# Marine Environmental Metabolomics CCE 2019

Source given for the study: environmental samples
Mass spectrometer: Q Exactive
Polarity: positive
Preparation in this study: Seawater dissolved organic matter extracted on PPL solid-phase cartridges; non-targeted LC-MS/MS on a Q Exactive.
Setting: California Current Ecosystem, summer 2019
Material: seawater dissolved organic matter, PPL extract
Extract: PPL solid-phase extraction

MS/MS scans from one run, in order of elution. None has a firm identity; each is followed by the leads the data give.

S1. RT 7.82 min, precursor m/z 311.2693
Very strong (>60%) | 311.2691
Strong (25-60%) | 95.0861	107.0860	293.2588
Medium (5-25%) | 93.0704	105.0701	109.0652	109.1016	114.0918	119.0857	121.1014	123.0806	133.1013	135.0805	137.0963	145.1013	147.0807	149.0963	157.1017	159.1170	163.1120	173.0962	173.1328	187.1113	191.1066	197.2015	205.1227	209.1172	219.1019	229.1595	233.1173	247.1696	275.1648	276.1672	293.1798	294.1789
Best ion formula, uncertain: C18H35N2O2+. A better scan would help confirm this.

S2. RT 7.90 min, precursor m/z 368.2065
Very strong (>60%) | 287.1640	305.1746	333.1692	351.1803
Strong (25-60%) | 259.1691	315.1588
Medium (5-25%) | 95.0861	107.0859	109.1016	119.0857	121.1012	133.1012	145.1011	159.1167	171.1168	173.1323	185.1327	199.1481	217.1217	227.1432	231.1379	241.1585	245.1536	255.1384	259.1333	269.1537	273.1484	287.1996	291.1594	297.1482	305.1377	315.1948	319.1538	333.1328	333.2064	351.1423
C19H30NO6+; most likely C19H26O6 as [M+NH4]+. No structure assigned.

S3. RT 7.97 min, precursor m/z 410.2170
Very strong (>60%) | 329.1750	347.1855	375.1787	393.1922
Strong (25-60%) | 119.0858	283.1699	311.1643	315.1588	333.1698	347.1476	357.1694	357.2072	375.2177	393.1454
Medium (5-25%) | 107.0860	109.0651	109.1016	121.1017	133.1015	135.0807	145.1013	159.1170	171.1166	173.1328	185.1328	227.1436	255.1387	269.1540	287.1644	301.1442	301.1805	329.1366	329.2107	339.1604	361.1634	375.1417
C21H32NO7+; most likely C21H28O7 as [M+NH4]+. No structure assigned.
